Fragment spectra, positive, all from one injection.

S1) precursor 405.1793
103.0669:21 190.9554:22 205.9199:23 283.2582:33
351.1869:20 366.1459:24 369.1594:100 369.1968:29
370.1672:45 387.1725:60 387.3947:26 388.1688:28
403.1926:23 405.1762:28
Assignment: Precursor loses 2 H2O to 369.1594. Formula candidates: C24H25N2O4+ 0.37. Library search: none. It comes off at 6.2 min.

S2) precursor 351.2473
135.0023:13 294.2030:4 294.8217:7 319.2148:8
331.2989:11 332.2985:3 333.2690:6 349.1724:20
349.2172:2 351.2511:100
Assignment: Composition C19H36NaO4+; not identified further. Another ion of the same compound would help confirm this. It comes off at 6.7 min.

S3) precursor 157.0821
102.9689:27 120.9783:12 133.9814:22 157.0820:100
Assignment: Likely inorganic or metal-containing ion. This scan alone may not settle the call. It comes off at 4.8 min.

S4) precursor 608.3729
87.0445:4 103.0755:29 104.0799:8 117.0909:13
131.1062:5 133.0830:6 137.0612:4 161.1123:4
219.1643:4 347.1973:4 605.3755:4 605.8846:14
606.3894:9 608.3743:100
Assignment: By mass alone: 87.0445 C4H7O2+. No formula scored well. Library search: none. It comes off at 5.3 min.

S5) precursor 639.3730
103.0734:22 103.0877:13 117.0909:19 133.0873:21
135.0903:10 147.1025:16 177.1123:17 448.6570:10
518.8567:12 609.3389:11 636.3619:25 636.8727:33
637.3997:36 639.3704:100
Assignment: By mass alone: 103.0877 C4H11N2O+. No formula scored well. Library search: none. It comes off at 4.4 min.

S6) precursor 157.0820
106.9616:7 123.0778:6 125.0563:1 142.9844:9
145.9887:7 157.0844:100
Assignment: Ion formula probably C6H14NaO3+. This scan alone may not settle the call. It comes off at 4.1 min.

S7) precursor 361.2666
226.2157:100[C14H28NO+] 227.2180:12 361.2677:10[precursor]
Assignment: Ion formula probably C18H37N2O5+. This scan alone may not settle the call. It comes off at 4.9 min.
Ranked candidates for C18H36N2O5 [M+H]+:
CCCCCCCCCCCC(=O)NCCN(CC(=O)O)C(O)CO (0.28)
not listed (0.72)

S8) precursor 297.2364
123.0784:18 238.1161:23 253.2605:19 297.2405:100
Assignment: Ion formula probably C16H34NaO3+. Another ion of the same compound would help confirm this. It comes off at 6.7 min.

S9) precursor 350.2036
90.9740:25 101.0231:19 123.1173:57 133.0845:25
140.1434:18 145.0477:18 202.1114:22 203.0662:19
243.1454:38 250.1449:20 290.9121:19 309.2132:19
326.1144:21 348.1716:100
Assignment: By mass alone: 140.1434 C9H18N+. No formula scored well. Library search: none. It comes off at 2.8 min.

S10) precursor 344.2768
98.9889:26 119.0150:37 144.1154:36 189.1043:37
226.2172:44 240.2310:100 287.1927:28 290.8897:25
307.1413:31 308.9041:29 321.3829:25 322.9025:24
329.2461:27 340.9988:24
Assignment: Ion formula probably C19H38NO4+. This scan alone may not settle the call. Much of the strong signal is not assigned to this ion. It comes off at 5.0 min.

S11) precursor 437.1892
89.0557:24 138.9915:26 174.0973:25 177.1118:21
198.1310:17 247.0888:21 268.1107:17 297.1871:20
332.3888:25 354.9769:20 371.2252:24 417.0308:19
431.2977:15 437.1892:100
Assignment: Ion formula probably C24H30NaO6+. Another ion of the same compound would help confirm this. Much of the strong signal is not assigned to this ion. It comes off at 5.2 min.

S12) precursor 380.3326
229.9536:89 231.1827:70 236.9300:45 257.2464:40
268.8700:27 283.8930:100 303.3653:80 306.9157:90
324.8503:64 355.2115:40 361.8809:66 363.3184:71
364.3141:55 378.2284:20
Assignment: Ion formula probably C20H46NO5+. This scan alone may not settle the call. Much of the strong signal is not assigned to this ion. It comes off at 6.7 min.

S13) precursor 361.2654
103.0664:10 166.0719:9[C5H12NO5+] 203.0573:13 226.2150:100[C14H28NO+]
227.1928:8 227.2206:8 228.2133:12 230.9231:11
247.0976:9 265.1303:9 265.8958:11 321.0457:8
324.2220:9 325.2412:15
Assignment: Ion formula probably C18H37N2O5+. This scan alone may not settle the call. It comes off at 4.4 min.
Ranked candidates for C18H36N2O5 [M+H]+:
CCCCCCCCCCCC(=O)NCCN(CC(=O)O)C(O)CO (0.27)
not listed (0.73)

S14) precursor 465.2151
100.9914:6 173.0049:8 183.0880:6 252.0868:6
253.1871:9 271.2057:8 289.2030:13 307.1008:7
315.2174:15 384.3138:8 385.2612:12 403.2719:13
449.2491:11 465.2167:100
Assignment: Precursor loses SO3 to 385.2612. No formula scored well. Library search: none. It comes off at 7.1 min.

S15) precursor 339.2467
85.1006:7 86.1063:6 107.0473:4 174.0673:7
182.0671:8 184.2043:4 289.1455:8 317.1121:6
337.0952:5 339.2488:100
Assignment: Composition C18H36NaO4+; not identified further. Another ion of the same compound would help confirm this. It comes off at 6.8 min.

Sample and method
Organism or sample type: Homo sapiens
MS platform: maXis
Study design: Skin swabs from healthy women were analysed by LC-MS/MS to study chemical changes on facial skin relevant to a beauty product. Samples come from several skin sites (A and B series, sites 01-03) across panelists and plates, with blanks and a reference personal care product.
Method: C18 reverse phase, ESI positive, maXis
Clinical group: healthy
Material: facial skin swab
Extract: ethanol-water 1:1
Study: Shiseido skin samples
MassIVE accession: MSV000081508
